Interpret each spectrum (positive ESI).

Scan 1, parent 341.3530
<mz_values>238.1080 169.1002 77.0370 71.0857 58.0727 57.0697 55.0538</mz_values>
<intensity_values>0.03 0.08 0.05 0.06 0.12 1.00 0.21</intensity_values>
<annotation>"" "" "" "C5H11+" "" "C4H9+" "C4H7+"</annotation>
Assignment: Ion C21H45N2O+, likely [M+H]+ of C21H44N2O; structure open. A better scan would help confirm this. tR 470 s.
Possible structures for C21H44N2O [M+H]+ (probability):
- 0.44 1-dodecyl-3-octylurea, CCCCCCCCCCCCNC(=O)NCCCCCCCC
- 0.56 none of these

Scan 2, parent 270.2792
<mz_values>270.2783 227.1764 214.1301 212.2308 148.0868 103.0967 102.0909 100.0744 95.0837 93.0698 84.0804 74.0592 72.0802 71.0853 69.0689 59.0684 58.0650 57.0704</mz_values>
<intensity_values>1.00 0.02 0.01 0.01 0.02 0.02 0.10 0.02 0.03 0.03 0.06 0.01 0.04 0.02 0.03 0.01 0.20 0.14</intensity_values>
<annotation>"C17H36NO+ precursor" "" "" "" "" "" "C5H12NO+" "" "" "C7H9+" "C5H10N+" "C3H8NO+" "C4H10N+" "C5H11+" "C5H9+" "" "C3H8N+" "C4H9+"</annotation>
Assignment: Ion C17H36NO+, likely [M]+ of C17H36NO; structure open. tR 476 s.
Possible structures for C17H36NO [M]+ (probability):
- 0.27 dodecyl-[(E)-3-hydroxyprop-1-enyl]-dimethylazanium, CCCCCCCCCCCC[N+](C)(C)C=CCO
- 0.10 dodecyl-dimethyl-(oxiran-2-ylmethyl)azanium, CCCCCCCCCCCC[N+](C)(C)CC1CO1
- 0.04 dodecyl-dimethyl-(2-oxopropyl)azanium, CCCCCCCCCCCC[N+](C)(C)CC(C)=O
- 0.59 none of these

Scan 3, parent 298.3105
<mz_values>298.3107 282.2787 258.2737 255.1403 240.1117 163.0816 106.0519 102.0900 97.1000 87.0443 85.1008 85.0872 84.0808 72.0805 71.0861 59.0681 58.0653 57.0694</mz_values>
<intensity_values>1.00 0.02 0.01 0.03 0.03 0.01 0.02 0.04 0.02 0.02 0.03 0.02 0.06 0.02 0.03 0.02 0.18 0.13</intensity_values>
<annotation>"C19H40NO+ precursor" "C18H36NO+ (loss of CH4)" "" "" "" "" "" "" "" "" "C6H13+" "" "C5H10N+" "C4H10N+" "C5H11+" "" "C3H8N+" "C4H9+"</annotation>
Assignment: Ion formula C19H40NO+; adduct and structure open. A better scan would help confirm this. tR 472 s.

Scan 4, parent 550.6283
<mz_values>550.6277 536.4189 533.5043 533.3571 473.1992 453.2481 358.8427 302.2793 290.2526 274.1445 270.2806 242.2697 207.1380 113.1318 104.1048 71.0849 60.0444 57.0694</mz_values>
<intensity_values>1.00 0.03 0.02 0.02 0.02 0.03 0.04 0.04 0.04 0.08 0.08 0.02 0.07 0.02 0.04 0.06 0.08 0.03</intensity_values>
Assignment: Tentative composition C38H80N+. tR 471 s.

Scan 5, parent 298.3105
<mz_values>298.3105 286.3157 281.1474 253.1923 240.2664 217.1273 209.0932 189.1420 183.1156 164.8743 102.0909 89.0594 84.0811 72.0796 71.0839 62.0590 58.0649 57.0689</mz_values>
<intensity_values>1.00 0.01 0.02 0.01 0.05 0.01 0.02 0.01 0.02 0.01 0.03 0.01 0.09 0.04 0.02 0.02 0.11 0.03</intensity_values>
<annotation>"C19H40NO+ precursor" "" "" "" "" "" "" "" "" "" "C5H12NO+" "" "C5H10N+" "" "" "" "C3H8N+" "C4H9+"</annotation>
Assignment: Ion formula C19H40NO+; adduct and structure open. A better scan would help confirm this. tR 470 s.
Possible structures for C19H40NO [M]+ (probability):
- 0.12 dimethyl-(oxiran-2-ylmethyl)-tetradecylazanium, CCCCCCCCCCCCCC[N+](C)(C)CC1CO1
- 0.88 none of these

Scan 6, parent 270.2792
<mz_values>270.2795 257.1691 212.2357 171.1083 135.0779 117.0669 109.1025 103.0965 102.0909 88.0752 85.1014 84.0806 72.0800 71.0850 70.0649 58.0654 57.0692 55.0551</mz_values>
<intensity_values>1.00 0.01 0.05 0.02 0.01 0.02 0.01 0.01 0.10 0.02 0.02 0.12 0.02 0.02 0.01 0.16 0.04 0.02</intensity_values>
<annotation>"C17H36NO+ precursor" "" "" "" "" "" "" "" "C5H12NO+" "C4H10NO+" "C6H13+" "C5H10N+" "C4H10N+" "C5H11+" "C4H8N+" "C3H8N+" "C4H9+" "C4H7+"</annotation>
Assignment: Ion C17H36NO+, likely [M]+ of C17H36NO; structure open. tR 477 s.
Possible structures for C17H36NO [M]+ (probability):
- 0.27 dodecyl-[(E)-3-hydroxyprop-1-enyl]-dimethylazanium, CCCCCCCCCCCC[N+](C)(C)C=CCO
- 0.10 dodecyl-dimethyl-(oxiran-2-ylmethyl)azanium, CCCCCCCCCCCC[N+](C)(C)CC1CO1
- 0.04 dodecyl-dimethyl-(2-oxopropyl)azanium, CCCCCCCCCCCC[N+](C)(C)CC(C)=O
- 0.59 none of these

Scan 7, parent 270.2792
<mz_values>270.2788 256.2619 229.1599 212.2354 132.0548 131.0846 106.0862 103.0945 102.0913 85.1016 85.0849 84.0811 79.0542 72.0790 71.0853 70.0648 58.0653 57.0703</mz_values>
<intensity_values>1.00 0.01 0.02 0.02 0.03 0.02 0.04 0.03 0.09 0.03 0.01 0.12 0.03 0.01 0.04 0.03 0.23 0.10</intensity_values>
<annotation>"C17H36NO+ precursor" "C16H34NO+ (loss of CH2)" "" "" "" "" "" "" "C5H12NO+" "C6H13+" "" "C5H10N+" "C6H7+" "" "C5H11+" "C4H8N+" "C3H8N+" "C4H9+"</annotation>
Assignment: Ion C17H36NO+, likely [M]+ of C17H36NO; structure open. tR 473 s.
Possible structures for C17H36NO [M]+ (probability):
- 0.27 dodecyl-[(E)-3-hydroxyprop-1-enyl]-dimethylazanium, CCCCCCCCCCCC[N+](C)(C)C=CCO
- 0.10 dodecyl-dimethyl-(oxiran-2-ylmethyl)azanium, CCCCCCCCCCCC[N+](C)(C)CC1CO1
- 0.04 dodecyl-dimethyl-(2-oxopropyl)azanium, CCCCCCCCCCCC[N+](C)(C)CC(C)=O
- 0.59 none of these

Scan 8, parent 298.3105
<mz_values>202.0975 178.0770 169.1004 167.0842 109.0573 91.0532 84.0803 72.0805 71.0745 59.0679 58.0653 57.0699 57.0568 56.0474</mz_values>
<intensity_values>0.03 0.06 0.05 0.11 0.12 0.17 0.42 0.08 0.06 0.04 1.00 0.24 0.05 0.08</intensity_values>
<annotation>"" "" "" "" "" "" "C5H10N+" "C4H10N+" "" "" "C3H8N+" "C4H9+" "" ""</annotation>
Assignment: Ion formula C19H40NO+; adduct and structure open. A better scan would help confirm this. tR 470 s.
Possible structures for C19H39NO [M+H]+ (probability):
- 0.10 Tridemorph, CCCCCCCCCCCCCN1CC(C)OC(C)C1
- 0.90 none of these

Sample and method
Species: Tunicata
MS platform: 6545 Q-TOF LC/MS
Preparation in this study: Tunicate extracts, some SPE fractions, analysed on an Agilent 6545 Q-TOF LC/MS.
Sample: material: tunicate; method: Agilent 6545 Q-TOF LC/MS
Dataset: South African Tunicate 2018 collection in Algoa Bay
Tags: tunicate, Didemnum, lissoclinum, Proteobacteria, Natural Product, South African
